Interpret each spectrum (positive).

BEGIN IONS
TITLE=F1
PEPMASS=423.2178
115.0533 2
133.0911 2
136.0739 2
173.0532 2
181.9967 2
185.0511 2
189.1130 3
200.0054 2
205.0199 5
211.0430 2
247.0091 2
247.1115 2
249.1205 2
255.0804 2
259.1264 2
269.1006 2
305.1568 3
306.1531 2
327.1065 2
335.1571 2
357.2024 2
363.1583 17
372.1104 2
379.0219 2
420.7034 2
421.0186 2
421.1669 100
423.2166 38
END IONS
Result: Tentative composition C26H32ClN2O+. This scan alone may not settle the call. Much of the strong signal is not assigned to this ion. Retention 153 s.

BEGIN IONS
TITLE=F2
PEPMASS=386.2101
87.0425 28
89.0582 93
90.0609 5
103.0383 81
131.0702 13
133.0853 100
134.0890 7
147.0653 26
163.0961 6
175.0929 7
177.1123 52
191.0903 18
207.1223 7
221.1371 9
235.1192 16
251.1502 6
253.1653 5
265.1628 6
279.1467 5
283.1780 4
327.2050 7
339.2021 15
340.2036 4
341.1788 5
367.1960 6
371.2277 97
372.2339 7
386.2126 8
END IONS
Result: Likely magnesium adduct ion: MgC13H34N2O9+. (p = 0.74). Retention 150 s.

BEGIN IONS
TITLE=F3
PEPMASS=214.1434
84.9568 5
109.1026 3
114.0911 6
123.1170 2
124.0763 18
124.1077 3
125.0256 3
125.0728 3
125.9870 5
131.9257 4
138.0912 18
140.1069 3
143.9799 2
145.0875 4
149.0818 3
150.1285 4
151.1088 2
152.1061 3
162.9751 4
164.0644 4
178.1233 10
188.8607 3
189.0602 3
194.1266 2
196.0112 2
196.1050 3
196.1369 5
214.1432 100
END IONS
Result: C11H20NO3+; most likely C11H19NO3 as [M+H]+. No structure assigned. (p = 0.74). Retention 152 s.
Peaks: 114.0911 C6H12NO+; 123.1170 C9H15+ loss of C2H5NO3; 124.0763 C7H10NO+ loss of C4H10O2; 138.0912 C8H12NO+ loss of C3H8O2; 140.1069 C8H14NO+ loss of C3H6O2; 145.0875 C10H11N+•; 152.1061 C9H14NO+ loss of C2H6O2; 178.1233 C11H16NO+ loss of 2 H2O; 214.1432 C11H20NO3+ (precursor)
Chance of each structure for C11H19NO3 [M+H]+: CC1(C)OC2CN3CCCC(O)C3C2O1, p=12%; CC(C)(O)C1C(=O)N2C1CCOC2(C)C, p=9%; CC(O)C(O)CCc1cccn1CCO (in silico), p=4%; other, p=75%

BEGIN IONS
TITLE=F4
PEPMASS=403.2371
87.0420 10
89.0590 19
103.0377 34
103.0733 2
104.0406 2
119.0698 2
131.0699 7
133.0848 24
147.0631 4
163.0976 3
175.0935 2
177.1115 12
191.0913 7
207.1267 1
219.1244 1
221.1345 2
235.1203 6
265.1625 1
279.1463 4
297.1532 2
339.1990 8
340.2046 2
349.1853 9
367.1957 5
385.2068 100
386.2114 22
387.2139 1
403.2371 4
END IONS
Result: Likely magnesium adduct ion: MgC14H36N4O6Na+. (p = 0.73). Retention 150 s.

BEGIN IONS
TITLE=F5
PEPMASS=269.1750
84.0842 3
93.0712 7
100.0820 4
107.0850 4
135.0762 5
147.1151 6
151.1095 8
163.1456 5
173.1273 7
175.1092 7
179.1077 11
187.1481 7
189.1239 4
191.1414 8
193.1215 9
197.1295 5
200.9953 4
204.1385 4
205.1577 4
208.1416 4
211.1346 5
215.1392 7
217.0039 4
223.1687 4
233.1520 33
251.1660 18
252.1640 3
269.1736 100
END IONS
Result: Ion formula C15H25O4+; adduct and structure open. This scan alone may not settle the call. Retention 145 s.

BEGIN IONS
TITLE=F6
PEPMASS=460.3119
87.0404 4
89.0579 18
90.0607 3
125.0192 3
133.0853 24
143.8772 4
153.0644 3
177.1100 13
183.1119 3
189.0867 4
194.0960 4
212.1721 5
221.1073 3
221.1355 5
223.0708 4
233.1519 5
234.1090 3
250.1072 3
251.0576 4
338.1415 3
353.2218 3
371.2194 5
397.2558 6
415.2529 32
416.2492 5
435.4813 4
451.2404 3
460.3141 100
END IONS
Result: Tentative composition C20H46NO10+. This scan alone may not settle the call. Retention 154 s.

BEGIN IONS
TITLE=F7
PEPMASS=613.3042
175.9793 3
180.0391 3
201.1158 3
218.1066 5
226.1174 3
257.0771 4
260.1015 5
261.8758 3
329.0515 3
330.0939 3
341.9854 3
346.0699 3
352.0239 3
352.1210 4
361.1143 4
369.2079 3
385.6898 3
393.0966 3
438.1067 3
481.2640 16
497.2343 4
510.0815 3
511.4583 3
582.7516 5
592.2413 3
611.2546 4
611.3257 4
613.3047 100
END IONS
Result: Tentative composition C25H50NaO15+. Another ion of the same compound would help confirm this. Retention 161 s.

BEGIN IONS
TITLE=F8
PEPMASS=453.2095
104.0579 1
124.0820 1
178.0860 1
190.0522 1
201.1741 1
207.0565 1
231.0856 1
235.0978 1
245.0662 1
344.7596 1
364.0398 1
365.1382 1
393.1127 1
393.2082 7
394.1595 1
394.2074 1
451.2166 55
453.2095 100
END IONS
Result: Ion formula C18H38KO10+; adduct and structure open. Another ion of the same compound would help confirm this. Retention 155 s.

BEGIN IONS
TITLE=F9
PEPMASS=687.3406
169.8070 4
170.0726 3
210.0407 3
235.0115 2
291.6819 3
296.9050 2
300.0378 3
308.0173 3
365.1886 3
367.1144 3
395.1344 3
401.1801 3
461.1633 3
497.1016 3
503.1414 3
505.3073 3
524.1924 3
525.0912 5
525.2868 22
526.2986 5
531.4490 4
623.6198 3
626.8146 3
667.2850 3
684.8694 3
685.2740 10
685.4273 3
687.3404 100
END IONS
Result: Tentative composition C28H56NaO17+. This scan alone may not settle the call. Retention 160 s.

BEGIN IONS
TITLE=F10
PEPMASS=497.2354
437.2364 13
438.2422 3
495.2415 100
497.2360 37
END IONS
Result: Tentative composition C20H42KO11+. Another ion of the same compound would help confirm this. Much of the strong signal is not assigned to this ion. Retention 162 s.

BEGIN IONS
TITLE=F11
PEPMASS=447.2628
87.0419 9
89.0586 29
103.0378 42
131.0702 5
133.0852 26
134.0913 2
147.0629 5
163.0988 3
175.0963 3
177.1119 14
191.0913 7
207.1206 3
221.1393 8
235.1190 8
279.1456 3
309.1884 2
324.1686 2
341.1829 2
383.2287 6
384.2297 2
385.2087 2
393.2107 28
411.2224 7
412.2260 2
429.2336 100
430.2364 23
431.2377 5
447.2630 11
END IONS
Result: Small ions: 103.0378 C4H7O3+, 89.0586 C4H9O2+. Retention 157 s.

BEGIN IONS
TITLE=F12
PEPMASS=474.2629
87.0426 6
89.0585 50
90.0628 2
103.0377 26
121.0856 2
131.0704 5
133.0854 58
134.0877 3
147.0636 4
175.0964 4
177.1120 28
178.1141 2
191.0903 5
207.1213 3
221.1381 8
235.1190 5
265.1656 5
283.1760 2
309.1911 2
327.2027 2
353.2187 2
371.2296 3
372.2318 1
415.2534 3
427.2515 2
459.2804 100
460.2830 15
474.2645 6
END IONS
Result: Small ions: 103.0377 C4H7O3+, 89.0585 C4H9O2+. Retention 163 s.

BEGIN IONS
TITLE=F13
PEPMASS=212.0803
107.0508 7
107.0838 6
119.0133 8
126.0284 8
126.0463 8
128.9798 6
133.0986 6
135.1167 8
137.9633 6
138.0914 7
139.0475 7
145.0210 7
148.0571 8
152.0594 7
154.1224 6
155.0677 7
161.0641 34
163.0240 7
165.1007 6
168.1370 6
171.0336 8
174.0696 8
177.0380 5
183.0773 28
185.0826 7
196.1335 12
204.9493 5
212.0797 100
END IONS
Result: Precursor loses C2H4O2 to 152.0594. Small ions: 138.0914 C8H12NO+. Retention 151 s.

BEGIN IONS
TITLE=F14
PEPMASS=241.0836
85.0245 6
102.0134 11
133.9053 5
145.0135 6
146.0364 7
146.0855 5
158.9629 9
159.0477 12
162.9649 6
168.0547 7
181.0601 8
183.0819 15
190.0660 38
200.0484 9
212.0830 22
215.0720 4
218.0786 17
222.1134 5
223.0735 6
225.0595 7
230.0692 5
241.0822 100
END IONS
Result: Precursor loses H2O to 223.0735. Small ions: 145.0135 C5H5O5+. Retention 159 s.

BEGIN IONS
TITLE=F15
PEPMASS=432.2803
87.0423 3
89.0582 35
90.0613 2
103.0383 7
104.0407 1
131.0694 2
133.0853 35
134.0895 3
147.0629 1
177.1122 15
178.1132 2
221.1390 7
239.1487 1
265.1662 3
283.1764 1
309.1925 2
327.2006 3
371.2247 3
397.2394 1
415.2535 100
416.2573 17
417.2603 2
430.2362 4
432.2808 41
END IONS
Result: Likely Nonaethylene glycol, OCCOCCOCCOCCOCCOCCOCCOCCOCCO (C18H38O10, [M+NH4]+). (p = 0.87). Retention 157 s.
Peaks: 103.0383 C4H7O3+; 133.0853 C6H13O3+; 177.1122 C8H17O4+; 221.1390 C10H21O5+; 415.2535 C18H39O10+ loss of NH3; 432.2808 C18H42NO10+ (precursor)
Chance of each structure for C18H38O10 [M+NH4]+: Nonaethylene glycol, OCCOCCOCCOCCOCCOCCOCCOCCOCCO, p=87%; other, p=13%

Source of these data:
Organism: Homo sapiens
Acquired on: maXis
Study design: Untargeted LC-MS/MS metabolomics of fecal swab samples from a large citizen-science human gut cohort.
Material: feces
Clinical group: unhealthy (not otherwise specified)
Extract: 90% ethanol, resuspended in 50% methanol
Project: AmericanGut3K dataset
MassIVE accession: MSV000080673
